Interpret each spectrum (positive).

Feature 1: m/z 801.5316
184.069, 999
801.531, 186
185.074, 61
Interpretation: Best ion formula, uncertain: C45H79NaO8P+. Another ion of the same compound would help confirm this. RT = 614 s

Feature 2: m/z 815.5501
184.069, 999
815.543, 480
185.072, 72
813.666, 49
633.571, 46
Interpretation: Best ion formula, uncertain: C46H81NaO8P+. Another ion of the same compound would help confirm this. RT = 642 s

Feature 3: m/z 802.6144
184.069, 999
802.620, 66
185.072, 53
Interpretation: Best ion formula, uncertain: C45H87NO8P+. The selected precursor is its M+2 isotope peak. RT = 611 s

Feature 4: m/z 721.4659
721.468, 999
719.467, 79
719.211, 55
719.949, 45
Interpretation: Best ion formula, uncertain: C39H69NaO8P+. The selected precursor is its M+2 isotope peak. RT = 690 s

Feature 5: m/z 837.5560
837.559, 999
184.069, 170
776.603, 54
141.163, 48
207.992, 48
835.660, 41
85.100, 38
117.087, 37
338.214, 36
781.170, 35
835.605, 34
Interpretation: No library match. No confident formula. Fragments with one fitting formula: 141.163 C10H21+, 85.100 C6H13+. RT = 639 s

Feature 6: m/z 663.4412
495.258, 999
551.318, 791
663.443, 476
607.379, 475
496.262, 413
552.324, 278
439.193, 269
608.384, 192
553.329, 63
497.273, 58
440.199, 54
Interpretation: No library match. Tentative formulas, best first: C36H64NaO9+ 0.15. Mass differences fit C4H8 to 607.379. RT = 708 s

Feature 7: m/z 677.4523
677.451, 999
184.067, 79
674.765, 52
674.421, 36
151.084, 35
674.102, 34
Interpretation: Best ion formula, uncertain: C39H66O7P+. Another ion of the same compound would help confirm this. RT = 598 s

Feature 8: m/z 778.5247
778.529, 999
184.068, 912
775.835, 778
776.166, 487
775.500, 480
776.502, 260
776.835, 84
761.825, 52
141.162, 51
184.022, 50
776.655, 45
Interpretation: Best ion formula, uncertain: C44H75NO8P+. The selected precursor is its M+2 isotope peak. RT = 666 s

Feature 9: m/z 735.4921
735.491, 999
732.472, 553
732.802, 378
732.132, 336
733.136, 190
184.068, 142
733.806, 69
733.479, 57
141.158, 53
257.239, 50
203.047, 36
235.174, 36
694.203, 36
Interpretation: The ion is C40H73NaO8P+. A better scan would help confirm this. RT = 624 s

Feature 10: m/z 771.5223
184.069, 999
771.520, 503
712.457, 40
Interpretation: Ion C41H76N2O9P+, likely [M+H]+ of C41H75N2O9P; structure open. RT = 652 s.
Structure candidates for C41H75N2O9P [M+H]+, most likely first: SM(d18:2(4E,14Z)/5-iso PGF2VI), CCCC=CCCCCCCCCC=CC(O)C(COP(=O)([O-])OCC[N+](C)(C)C)NC(=O)CC=CCC1C(O)CC(O)C1C=CC(O)CCCCC, p=22%; other, p=78%
Peak formulas, by exact mass: 771.520 C41H76N2O9P+ (precursor); 712.457 C38H67NO9P+ (C3H9N lost)

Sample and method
Source given for the study: food metagenome
Mass spectrometer: maXis
Study design: Global FoodOmics survey of thousands of food and beverage samples, ethanol-extracted and profiled by untargeted LC-MS/MS. It includes a cider fermentation time series of apple juice and skin sampled over fermentation days across orchards and apple varieties.
Extract: ethanol-water
Method: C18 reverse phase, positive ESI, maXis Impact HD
Material: food
Data set: GFOP - Food - Plate1-26;28
Repository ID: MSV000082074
